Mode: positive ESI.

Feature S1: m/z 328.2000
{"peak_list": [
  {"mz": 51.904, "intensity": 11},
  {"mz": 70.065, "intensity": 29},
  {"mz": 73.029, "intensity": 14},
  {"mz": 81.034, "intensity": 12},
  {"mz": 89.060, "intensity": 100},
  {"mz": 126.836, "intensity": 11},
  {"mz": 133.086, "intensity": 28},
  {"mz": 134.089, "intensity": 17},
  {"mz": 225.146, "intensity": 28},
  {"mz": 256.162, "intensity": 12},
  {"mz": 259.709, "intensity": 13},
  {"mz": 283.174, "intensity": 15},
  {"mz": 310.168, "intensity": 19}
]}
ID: By mass alone: 89.060 C4H9O2+, 81.034 C5H5O+, 73.029 C3H5O2+, 70.065 C4H8N+. Possible markers: 89.060 (polyethylene glycol unit), 70.065 (proline immonium). Retention time: 2.4 min.

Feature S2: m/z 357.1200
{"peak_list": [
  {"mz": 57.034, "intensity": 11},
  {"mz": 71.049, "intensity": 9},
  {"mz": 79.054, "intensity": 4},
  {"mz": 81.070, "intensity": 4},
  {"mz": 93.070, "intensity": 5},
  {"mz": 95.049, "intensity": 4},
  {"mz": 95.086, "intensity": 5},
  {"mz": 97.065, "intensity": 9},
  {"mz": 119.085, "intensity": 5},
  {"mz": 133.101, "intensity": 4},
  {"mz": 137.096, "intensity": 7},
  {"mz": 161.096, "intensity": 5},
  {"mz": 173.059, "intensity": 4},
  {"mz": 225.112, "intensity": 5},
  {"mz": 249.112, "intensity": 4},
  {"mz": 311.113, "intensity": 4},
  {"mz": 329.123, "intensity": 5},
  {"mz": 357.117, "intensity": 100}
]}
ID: Tentative formulas, best first: C15H22N2O6P+ (91% of fragment height). If right, neutral C15H21N2O6P, [M+H]+. If C15H22N2O6P+: main product ions: 173.059 C11H9O2+, 161.096 C11H13O+, 137.096 C9H13O+, 119.085 C9H11+, 97.065 C6H9O+, 95.086 C7H11+, 95.049 C6H7O+, 93.070 C7H9+, 81.070 C6H9+, 79.054 C6H7+, 71.049 C4H7O+, 57.034 C3H5O+. Retention time: 2.6 min.

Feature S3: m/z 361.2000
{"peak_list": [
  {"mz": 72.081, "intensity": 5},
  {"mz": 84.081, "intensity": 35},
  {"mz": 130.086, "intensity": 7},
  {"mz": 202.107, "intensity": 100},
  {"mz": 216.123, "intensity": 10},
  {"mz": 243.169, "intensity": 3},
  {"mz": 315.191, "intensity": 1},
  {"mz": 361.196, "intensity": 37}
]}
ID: By mass alone: 130.086 C6H12NO2+, 84.081 C5H10N+. Possible markers: 84.081 (lysine or pipecolate immonium). Retention time: 2.6 min.

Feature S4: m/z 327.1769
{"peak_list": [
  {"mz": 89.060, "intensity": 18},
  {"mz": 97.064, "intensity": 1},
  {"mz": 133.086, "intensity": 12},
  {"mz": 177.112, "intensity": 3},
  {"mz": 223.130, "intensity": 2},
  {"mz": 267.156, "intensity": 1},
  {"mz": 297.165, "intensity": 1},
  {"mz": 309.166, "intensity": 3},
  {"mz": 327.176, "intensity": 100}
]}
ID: Neutral losses: H2O to 309.166. By mass alone: 89.060 C4H9O2+. Possible markers: 89.060 (polyethylene glycol unit). Tentative formulas, best first: C15H28NaO6+ (82% of fragment height). Retention time: 2.8 min.

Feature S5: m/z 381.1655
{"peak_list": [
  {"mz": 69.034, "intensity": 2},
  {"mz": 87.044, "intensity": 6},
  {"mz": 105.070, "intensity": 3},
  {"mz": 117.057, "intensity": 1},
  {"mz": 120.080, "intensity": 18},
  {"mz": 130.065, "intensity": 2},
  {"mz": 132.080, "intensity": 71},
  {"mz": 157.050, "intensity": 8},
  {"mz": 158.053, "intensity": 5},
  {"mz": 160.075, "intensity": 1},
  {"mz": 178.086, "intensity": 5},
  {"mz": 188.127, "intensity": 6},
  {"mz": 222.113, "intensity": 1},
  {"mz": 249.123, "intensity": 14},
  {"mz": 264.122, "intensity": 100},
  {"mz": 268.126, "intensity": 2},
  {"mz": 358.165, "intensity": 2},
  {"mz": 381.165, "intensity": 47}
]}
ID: Neutral losses: C5H8O4 to 249.123. By mass alone: 157.050 C7H9O4+, 132.080 C9H10N+, 120.080 C8H10N+, 87.044 C4H7O2+. Possible markers: 120.080 (phenylalanine immonium). Tentative formulas, best first: C18H25N2O7+ (85% of fragment height). Retention time: 2.8 min.

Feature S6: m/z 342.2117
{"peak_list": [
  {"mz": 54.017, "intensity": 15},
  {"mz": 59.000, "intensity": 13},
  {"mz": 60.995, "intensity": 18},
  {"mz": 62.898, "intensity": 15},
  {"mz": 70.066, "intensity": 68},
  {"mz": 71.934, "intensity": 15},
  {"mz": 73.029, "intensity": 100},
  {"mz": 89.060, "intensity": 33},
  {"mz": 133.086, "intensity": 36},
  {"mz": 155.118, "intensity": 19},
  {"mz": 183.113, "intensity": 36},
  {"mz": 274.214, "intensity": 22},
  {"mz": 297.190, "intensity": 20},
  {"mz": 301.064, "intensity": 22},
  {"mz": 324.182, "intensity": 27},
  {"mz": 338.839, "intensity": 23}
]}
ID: Composition C14H32NO8+; not identified further. This scan alone may not settle the call. Estimated probability 0.97. Retention time: 2.9 min.
Assigned peaks: 73.029 C3H5O2+ | 89.060 C4H9O2+ | 297.190 C13H29O7+ loss of CH3NO

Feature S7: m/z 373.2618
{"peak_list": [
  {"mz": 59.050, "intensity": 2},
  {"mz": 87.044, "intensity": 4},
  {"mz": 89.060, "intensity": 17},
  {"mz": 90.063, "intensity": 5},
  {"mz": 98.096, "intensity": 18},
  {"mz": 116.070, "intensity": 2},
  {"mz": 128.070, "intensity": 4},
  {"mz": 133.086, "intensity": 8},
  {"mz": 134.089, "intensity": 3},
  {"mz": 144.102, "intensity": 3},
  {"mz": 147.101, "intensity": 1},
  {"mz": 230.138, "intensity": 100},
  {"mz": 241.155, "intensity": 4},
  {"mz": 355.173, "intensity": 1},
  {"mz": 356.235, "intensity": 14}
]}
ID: Composition C16H38NO8+; not identified further. What was isolated is the M+1 isotope of that ion. Retention time: 3.0 min.

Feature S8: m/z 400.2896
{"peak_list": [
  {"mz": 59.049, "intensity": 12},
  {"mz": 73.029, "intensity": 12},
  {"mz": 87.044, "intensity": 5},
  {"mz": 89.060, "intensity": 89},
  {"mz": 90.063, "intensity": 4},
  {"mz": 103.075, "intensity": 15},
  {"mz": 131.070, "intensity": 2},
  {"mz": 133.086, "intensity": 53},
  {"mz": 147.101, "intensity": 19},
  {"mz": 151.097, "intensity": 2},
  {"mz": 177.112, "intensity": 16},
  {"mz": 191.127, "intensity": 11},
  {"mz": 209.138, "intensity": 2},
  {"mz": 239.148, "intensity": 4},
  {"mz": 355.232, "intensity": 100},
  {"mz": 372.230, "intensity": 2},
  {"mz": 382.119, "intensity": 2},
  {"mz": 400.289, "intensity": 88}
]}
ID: Tentative composition C18H42NO8+. Estimated probability 0.51. Retention time: 3.0 min.
Assigned peaks: 59.049 C3H7O+ | 73.029 C3H5O2+ | 87.044 C4H7O2+ | 89.060 C4H9O2+ | 103.075 C5H11O2+ | 147.101 C7H15O3+ | 191.127 C9H19O4+ | 239.148 C10H23O6+ loss of C8H19NO2 | 355.232 C16H35O8+ loss of C2H7N | 400.289 C18H42NO8+ precursor

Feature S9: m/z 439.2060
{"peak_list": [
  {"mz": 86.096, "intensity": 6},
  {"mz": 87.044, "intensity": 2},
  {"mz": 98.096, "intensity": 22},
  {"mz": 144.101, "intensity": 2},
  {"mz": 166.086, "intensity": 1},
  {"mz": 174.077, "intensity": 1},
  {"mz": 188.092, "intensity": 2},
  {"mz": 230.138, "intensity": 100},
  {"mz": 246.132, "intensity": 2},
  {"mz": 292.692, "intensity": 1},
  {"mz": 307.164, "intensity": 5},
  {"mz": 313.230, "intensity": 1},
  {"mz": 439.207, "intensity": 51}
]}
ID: By mass alone: 98.096 C6H12N+, 86.096 C5H12N+. Retention time: 3.0 min.

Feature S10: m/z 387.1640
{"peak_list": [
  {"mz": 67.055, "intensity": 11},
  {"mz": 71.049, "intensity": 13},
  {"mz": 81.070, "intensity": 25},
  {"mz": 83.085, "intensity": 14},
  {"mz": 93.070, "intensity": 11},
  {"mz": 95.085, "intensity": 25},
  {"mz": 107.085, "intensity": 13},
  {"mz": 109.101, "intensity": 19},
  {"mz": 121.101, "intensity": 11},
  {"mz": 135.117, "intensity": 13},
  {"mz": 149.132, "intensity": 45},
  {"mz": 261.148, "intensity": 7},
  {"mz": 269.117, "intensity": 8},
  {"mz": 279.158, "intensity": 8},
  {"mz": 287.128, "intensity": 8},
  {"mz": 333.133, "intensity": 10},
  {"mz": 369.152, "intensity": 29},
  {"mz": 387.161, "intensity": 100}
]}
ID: Neutral losses: 3 H2O to 333.133. By mass alone: 149.132 C11H17+, 135.117 C10H15+, 121.101 C9H13+, 109.101 C8H13+, 107.085 C8H11+, 95.085 C7H11+, 93.070 C7H9+, 83.085 C6H11+, 81.070 C6H9+, 71.049 C4H7O+, 67.055 C5H7+. Retention time: 3.5 min.

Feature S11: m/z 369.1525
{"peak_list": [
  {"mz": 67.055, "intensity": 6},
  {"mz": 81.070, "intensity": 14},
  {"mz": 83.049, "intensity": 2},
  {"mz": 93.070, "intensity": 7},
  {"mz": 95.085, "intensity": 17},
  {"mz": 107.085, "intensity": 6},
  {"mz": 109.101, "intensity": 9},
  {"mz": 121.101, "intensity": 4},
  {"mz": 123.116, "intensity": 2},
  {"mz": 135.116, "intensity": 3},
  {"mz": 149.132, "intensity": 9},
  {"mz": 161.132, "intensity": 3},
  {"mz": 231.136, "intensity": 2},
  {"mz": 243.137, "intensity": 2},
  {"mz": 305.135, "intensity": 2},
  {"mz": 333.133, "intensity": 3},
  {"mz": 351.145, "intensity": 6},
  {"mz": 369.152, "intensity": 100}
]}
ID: Neutral losses: 2 H2O to 333.133. By mass alone: 161.132 C12H17+, 149.132 C11H17+, 123.116 C9H15+, 121.101 C9H13+, 109.101 C8H13+, 107.085 C8H11+, 95.085 C7H11+, 93.070 C7H9+, 83.049 C5H7O+, 81.070 C6H9+, 67.055 C5H7+. Tentative formulas, best first: C17H22N4NaO4+ (90% of fragment height); C12H26N4O7P+ (87% of fragment height). Retention time: 3.6 min.

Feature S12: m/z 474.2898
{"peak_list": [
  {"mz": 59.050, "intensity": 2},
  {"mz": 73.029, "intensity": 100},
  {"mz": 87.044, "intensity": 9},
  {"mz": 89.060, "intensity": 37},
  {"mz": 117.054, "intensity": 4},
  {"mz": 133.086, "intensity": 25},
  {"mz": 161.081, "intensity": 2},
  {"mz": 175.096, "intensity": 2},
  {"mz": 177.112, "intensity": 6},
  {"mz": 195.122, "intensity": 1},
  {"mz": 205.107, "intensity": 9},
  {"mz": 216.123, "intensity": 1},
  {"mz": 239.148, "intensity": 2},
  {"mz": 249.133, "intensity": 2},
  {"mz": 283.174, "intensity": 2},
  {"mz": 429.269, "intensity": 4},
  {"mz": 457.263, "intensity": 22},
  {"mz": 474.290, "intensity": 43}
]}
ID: C20H44NO11+; most likely C20H40O11 as [M+NH4]+. No structure assigned. Estimated probability 0.89. Retention time: 3.7 min.
Assigned peaks: 73.029 C3H5O2+ | 87.044 C4H7O2+ | 89.060 C4H9O2+ | 205.107 C9H17O5+ | 457.263 C20H41O11+ loss of NH3 | 474.290 C20H44NO11+ precursor
Possible structures for C20H40O11 [M+NH4]+ (probability): 13% COCCOCCOCCOCCOCCOCCOCCOCCOCCOC=O | 87% something else

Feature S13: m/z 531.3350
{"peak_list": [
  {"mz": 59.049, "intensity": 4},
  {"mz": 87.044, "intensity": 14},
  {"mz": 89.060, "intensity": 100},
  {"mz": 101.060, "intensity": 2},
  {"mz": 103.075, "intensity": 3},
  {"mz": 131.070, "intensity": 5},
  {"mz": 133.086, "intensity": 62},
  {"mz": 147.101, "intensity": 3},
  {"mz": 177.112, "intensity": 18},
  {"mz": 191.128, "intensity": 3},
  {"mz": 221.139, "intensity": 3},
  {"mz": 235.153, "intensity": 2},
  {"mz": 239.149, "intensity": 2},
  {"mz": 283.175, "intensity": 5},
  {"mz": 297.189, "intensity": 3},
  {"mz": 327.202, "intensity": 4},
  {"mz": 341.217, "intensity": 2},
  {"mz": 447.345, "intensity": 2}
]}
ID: C24H51O12+; most likely C24H50O12 as [M+H]+. No structure assigned. Likely class: Organooxygen compounds. Estimated probability 0.86. Retention time: 3.8 min.
Assigned peaks: 59.049 C3H7O+ | 87.044 C4H7O2+ | 89.060 C4H9O2+ | 131.070 C6H11O3+ | 283.175 C12H27O7+

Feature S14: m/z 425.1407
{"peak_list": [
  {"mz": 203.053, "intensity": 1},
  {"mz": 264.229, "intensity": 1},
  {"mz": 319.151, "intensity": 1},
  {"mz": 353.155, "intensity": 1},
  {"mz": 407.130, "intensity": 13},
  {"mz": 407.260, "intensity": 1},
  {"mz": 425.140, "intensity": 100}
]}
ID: Tentative composition C18H26NaO10+. Estimated probability 0.86. Retention time: 3.8 min.
Assigned peaks: 203.053 C6H12NaO6+ | 319.151 C16H24NaO5+ loss of C2H2O5 | 407.130 C18H24NaO9+ loss of H2O | 425.140 C18H26NaO10+ precursor

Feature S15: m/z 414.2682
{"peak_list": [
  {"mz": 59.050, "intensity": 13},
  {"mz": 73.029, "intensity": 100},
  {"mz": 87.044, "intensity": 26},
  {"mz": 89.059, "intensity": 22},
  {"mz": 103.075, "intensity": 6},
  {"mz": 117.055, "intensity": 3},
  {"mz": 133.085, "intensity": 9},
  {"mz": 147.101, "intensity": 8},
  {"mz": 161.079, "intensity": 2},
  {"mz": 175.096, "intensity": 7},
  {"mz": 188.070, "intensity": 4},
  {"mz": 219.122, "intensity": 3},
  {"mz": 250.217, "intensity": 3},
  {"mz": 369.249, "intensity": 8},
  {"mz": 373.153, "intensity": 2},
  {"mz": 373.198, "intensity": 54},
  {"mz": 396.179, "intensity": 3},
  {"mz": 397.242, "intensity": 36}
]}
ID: Tentative composition C18H40NO9+. Estimated probability 0.68. Retention time: 4.2 min.
Assigned peaks: 59.050 C3H7O+ | 73.029 C3H5O2+ | 87.044 C4H7O2+ | 89.059 C4H9O2+ | 103.075 C5H11O2+ | 147.101 C7H15O3+ | 175.096 C8H15O4+ | 369.249 C17H37O8+ loss of CH3NO | 397.242 C18H37O9+ loss of NH3

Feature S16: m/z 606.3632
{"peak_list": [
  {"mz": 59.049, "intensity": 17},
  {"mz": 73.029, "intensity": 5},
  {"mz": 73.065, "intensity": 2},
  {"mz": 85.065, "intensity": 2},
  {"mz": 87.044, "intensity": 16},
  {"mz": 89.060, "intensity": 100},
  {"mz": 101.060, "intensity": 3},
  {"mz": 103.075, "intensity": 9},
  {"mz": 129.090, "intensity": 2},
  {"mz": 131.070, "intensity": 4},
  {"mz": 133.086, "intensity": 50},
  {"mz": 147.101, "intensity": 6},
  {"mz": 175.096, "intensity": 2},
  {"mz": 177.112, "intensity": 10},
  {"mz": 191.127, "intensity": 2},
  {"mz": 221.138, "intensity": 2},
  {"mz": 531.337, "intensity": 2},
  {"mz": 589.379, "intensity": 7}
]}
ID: Tentative formulas, best first: C33H52NO9+ (93% of fragment height). If right, neutral C33H48O9, [M+NH4]+. If C33H52NO9+: peaks explained: 147.101 C7H15O3+, 103.075 C5H11O2+, 87.044 C4H7O2+, 73.029 C3H5O2+, 59.049 C3H7O+. Retention time: 4.2 min.

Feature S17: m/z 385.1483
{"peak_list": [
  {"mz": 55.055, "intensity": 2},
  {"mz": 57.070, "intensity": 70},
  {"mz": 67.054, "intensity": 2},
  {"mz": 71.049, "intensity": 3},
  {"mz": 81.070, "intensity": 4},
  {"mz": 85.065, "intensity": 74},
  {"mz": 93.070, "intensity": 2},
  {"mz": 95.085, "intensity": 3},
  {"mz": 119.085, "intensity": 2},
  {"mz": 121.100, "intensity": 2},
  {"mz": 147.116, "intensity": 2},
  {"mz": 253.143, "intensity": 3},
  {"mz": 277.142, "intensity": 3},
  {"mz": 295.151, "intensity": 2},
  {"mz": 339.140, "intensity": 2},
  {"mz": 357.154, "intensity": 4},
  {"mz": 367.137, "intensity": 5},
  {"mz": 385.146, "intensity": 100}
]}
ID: Tentative formulas, best first: C18H25O9+ (77% of fragment height); C20H22FN4OS+ (91% of fragment height). If right, neutral C18H24O9, [M+H]+. If C18H25O9+: assigned ions: 367.137 C18H23O8+, 357.154 C17H25O8+, 85.065 C5H9O+, 81.070 C6H9+, 57.070 C4H9+. Retention time: 4.2 min.

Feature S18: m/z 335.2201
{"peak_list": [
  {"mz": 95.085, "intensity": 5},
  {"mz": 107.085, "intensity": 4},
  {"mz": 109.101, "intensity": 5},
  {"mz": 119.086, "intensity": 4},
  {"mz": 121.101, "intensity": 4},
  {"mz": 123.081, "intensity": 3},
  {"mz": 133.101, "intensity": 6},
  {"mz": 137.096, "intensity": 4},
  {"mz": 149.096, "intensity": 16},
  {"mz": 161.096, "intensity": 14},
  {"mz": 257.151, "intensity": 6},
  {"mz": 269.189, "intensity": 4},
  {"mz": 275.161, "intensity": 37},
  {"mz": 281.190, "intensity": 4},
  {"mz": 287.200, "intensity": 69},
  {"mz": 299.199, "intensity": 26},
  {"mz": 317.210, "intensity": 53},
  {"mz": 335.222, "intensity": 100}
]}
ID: C20H31O4+; most likely C20H30O4 as [M+H]+. No structure assigned. Estimated probability 0.75. Retention time: 4.7 min.
Assigned peaks: 95.085 C7H11+ | 107.085 C8H11+ | 109.101 C8H13+ | 119.086 C9H11+ | 121.101 C9H13+ | 123.081 C8H11O+ | 137.096 C9H13O+ loss of C11H18O3 | 149.096 C10H13O+ loss of C10H18O3 | 161.096 C11H13O+ loss of C9H18O3 | 281.190 C20H25O+ loss of 3 H2O | 287.200 C19H27O2+ loss of CH4O2 | 299.199 C20H27O2+ loss of 2 H2O | 317.210 C20H29O3+ loss of H2O | 335.222 C20H31O4+ precursor

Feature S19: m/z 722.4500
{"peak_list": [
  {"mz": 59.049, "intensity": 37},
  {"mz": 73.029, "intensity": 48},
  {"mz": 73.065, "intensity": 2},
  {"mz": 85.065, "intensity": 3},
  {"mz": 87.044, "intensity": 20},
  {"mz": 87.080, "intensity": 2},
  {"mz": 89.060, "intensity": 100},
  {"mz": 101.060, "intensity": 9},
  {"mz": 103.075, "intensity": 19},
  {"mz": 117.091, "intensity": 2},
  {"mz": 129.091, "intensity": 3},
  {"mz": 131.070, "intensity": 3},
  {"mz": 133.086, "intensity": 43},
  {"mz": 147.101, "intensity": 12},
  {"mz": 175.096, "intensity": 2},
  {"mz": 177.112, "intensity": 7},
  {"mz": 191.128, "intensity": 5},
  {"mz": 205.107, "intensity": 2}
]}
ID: C32H68NO16+; most likely C32H64O16 as [M+NH4]+. No structure assigned. This scan alone may not settle the call. Estimated probability 0.80. Retention time: 5.0 min.
Assigned peaks: 59.049 C3H7O+ | 73.029 C3H5O2+ | 87.044 C4H7O2+ | 89.060 C4H9O2+ | 101.060 C5H9O2+ | 103.075 C5H11O2+ | 147.101 C7H15O3+ | 191.128 C9H19O4+
Possible structures for C32H64O16 [M+NH4]+ (probability): 39% CC(C)(C)OC(=O)COCCOCCOCCOCCOCCOCCOCCOCCOCCOCCOCCOCCOCCO | 61% something else

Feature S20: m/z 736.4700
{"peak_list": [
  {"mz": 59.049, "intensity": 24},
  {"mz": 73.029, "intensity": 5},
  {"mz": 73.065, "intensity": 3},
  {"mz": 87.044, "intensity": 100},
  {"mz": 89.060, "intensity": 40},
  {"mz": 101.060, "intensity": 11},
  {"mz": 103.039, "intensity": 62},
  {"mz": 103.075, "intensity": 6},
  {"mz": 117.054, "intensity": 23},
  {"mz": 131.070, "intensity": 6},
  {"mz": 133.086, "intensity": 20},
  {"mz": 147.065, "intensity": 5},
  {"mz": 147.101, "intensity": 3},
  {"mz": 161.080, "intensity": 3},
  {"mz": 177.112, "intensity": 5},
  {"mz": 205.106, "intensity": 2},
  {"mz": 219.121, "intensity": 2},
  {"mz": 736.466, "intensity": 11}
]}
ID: C33H70NO16+; most likely C33H66O16 as [M+NH4]+. No structure assigned. Estimated probability 0.75. Retention time: 5.2 min.
Assigned peaks: 59.049 C3H7O+ | 73.029 C3H5O2+ | 87.044 C4H7O2+ | 89.060 C4H9O2+ | 101.060 C5H9O2+ | 103.039 C4H7O3+ | 103.075 C5H11O2+ | 117.054 C5H9O3+ | 131.070 C6H11O3+ | 147.065 C6H11O4+ | 736.466 C33H70NO16+ precursor
Possible structures for C33H66O16 [M+NH4]+ (probability): 24% COCCOCCOCCOCCOCCOCCOCCOCCOCCOCCOCCOCCOCCOCC(=O)OC(C)(C)C | 4% COC(=O)CCOCCOCCOCCOCCOCCOCCOCCOCCOCCOCCOCCOCCOCCOC(C)C (in silico) | 72% something else

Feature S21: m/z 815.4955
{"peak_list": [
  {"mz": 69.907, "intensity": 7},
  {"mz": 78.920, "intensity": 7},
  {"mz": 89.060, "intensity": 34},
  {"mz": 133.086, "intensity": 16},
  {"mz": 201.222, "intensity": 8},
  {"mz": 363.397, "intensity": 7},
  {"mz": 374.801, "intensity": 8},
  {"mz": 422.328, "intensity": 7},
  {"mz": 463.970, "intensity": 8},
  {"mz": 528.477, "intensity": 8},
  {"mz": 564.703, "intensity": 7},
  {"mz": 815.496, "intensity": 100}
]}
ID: By mass alone: 89.060 C4H9O2+. Possible markers: 89.060 (polyethylene glycol unit). Retention time: 5.3 min.

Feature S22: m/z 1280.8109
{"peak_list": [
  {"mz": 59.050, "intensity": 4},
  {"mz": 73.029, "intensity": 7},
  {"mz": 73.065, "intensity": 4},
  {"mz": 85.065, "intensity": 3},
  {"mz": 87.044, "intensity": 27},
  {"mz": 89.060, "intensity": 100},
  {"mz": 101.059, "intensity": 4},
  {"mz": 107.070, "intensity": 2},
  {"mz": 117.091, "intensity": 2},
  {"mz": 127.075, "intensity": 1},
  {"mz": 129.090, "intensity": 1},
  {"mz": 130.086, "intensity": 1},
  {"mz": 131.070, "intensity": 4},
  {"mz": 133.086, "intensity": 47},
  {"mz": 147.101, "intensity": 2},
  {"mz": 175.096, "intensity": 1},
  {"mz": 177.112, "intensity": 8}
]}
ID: By mass alone: 89.060 C4H9O2+, 87.044 C4H7O2+, 73.029 C3H5O2+. Possible markers: 89.060 (polyethylene glycol unit). Retention time: 5.6 min.

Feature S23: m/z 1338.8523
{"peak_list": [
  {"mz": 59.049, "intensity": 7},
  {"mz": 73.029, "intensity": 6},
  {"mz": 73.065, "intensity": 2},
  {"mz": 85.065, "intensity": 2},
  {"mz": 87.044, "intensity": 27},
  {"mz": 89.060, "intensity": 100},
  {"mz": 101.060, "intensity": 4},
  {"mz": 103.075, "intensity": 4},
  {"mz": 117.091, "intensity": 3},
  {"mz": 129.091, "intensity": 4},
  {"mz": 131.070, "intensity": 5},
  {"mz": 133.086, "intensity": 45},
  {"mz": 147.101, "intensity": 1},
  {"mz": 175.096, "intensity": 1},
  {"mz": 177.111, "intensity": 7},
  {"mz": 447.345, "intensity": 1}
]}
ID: By mass alone: 89.060 C4H9O2+, 87.044 C4H7O2+, 73.029 C3H5O2+, 59.049 C3H7O+. Possible markers: 89.060 (polyethylene glycol unit). Retention time: 5.9 min.

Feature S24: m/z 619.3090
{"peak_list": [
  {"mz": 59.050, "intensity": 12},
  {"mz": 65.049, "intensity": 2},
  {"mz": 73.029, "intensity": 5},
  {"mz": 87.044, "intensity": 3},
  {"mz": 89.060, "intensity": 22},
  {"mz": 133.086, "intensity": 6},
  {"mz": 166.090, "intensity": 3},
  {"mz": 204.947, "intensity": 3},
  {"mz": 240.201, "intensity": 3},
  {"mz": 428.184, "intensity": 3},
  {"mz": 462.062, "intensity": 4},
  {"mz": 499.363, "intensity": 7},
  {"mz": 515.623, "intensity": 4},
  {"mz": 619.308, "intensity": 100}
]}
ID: By mass alone: 89.060 C4H9O2+, 87.044 C4H7O2+, 73.029 C3H5O2+. Possible markers: 89.060 (polyethylene glycol unit). Retention time: 9.3 min.

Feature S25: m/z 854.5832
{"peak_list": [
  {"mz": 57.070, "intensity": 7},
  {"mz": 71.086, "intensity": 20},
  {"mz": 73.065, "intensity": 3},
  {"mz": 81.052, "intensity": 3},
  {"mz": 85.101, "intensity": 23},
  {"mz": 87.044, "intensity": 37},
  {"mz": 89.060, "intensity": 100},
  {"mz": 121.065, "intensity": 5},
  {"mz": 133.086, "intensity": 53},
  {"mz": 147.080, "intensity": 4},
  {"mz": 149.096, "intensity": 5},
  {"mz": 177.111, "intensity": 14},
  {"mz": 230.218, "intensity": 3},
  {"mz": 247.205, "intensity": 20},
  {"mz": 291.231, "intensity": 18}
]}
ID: [M+NH4]+ of C43H80O15; a weak lead is CCCCCCCCCc1ccc(OCCOCCOCCOCCOCCOCCOCCOCCOCCOCCOCCOCCOCCOCCO)cc1 or something close to it. Estimated probability 0.52. Retention time: 9.5 min.
Assigned peaks: 57.070 C4H9+ | 71.086 C5H11+ | 85.101 C6H13+ | 87.044 C4H7O2+ | 89.060 C4H9O2+ | 121.065 C8H9O+ | 147.080 C10H11O+ | 149.096 C10H13O+ | 247.205 C17H27O+ | 291.231 C19H31O2+
Possible structures for C43H80O15 [M+NH4]+ (probability): 33% CCCCCCCCCc1ccc(OCCOCCOCCOCCOCCOCCOCCOCCOCCOCCOCCOCCOCCOCCO)cc1 | 6% CCC(C)CCC(CC)c1ccc(OCCOCCOCCOCCOCCOCCOCCOCCOCCOCCOCCOCCOCCOCCO)cc1 | 4% CCCCCCC(C)(C)c1ccc(OCCOCCOCCOCCOCCOCCOCCOCCOCCOCCOCCOCCOCCOCCO)cc1 | 57% something else

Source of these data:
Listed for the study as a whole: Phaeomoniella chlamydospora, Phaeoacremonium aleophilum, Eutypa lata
MS platform: Q Exactive
This injection: material: fungal culture extract
Title: Fungal Siderophores
Keywords: Wine, Fungus, Siderophore
